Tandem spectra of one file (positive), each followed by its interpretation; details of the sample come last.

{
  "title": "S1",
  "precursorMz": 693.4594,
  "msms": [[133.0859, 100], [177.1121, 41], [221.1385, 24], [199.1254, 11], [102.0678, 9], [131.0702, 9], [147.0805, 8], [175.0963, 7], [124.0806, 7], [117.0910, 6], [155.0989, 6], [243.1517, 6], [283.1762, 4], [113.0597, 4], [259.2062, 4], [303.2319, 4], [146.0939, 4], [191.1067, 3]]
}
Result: By mass alone: 131.0702 C6H11O3+, 117.0910 C6H13O2+. No confident formula. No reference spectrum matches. tR 429 s.

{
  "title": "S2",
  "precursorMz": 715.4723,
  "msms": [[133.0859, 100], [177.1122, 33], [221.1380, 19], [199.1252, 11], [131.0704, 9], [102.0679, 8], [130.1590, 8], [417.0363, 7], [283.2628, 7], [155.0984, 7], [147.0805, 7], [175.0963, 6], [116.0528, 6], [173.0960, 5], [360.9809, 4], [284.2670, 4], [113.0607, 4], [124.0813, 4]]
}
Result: By mass alone: 131.0704 C6H11O3+, 130.1590 C8H20N+. No confident formula. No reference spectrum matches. tR 430 s.

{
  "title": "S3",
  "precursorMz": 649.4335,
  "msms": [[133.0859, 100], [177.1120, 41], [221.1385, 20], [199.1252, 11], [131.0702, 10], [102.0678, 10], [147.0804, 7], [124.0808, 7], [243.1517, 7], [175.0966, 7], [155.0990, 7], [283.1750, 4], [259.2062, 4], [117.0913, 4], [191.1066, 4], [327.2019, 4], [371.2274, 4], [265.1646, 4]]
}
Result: By mass alone: 131.0702 C6H11O3+. No confident formula. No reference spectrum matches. tR 431 s.

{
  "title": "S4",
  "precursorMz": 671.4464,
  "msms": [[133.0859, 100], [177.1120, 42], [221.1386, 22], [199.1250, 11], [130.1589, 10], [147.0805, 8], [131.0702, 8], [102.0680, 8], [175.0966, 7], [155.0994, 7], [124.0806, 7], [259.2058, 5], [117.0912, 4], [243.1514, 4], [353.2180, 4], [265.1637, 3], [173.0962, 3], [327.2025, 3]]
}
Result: By mass alone: 131.0702 C6H11O3+, 130.1589 C8H20N+. No confident formula. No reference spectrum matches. tR 431 s.

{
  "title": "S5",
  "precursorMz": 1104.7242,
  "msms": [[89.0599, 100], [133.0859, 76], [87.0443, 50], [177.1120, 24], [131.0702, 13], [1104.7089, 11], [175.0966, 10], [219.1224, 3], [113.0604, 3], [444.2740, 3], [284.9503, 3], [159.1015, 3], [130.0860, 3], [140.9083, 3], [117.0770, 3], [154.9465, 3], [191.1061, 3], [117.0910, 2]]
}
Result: [M+NH4]+ of C54H102O21; a weak lead is CC(C)(C)CC(C)(C)c1ccc(OCCOCCOCCOCCOCCOCCOCCOCCOCCOCCOCCOCCOCCOCCOCCOCCOCCOCCOCCOCCO)cc1 or something close to it. Estimated probability 0.51. tR 435 s.
Peaks:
- 87.0443: C4H7O2+
- 89.0599: C4H9O2+
- 131.0702: C6H11O3+
- 175.0966: C8H15O4+
- 177.1120: C8H17O4+
Ranked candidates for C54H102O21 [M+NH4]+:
- CC(C)(C)CC(C)(C)c1ccc(OCCOCCOCCOCCOCCOCCOCCOCCOCCOCCOCCOCCOCCOCCOCCOCCOCCOCCOCCOCCO)cc1: 32%
- CCCCCCCCc1ccc(OCCOCCOCCOCCOCCOCCOCCOCCOCCOCCOCCOCCOCCOCCOCCOCCOCCOCCOCCOCCO)cc1: 6%
- not listed: 62%

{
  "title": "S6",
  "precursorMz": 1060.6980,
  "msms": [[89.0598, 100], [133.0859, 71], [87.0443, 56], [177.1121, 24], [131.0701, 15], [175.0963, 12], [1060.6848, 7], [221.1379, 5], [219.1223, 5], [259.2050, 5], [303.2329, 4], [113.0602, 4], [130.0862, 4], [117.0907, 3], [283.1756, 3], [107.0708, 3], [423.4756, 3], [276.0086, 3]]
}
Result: [M+NH4]+ of C52H98O20; a weak lead is CC(C)(C)CC(C)(C)c1ccc(OCCOCCOCCOCCOCCOCCOCCOCCOCCOCCOCCOCCOCCOCCOCCOCCOCCOCCOCCO)cc1 or something close to it. Estimated probability 0.51. tR 436 s.
Peaks:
- 87.0443: C4H7O2+
- 89.0598: C4H9O2+
- 131.0701: C6H11O3+
- 175.0963: C8H15O4+
- 177.1121: C8H17O4+
- 219.1223: C10H19O5+
- 221.1379: C10H21O5+
- 259.2050: C18H27O+
Ranked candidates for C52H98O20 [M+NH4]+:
- CC(C)(C)CC(C)(C)c1ccc(OCCOCCOCCOCCOCCOCCOCCOCCOCCOCCOCCOCCOCCOCCOCCOCCOCCOCCOCCO)cc1: 32%
- CCCCCCCCc1ccc(OCCOCCOCCOCCOCCOCCOCCOCCOCCOCCOCCOCCOCCOCCOCCOCCOCCOCCOCCO)cc1: 11%
- not listed: 57%

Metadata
Organism listed for the study: Cyanobacteria
Acquired on: Q Exactive
Study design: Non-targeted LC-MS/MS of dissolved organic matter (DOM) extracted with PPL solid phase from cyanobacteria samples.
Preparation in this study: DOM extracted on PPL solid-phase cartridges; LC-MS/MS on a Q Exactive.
Extract: PPL solid phase extraction
Material: dissolved organic matter PPL extract
Dataset: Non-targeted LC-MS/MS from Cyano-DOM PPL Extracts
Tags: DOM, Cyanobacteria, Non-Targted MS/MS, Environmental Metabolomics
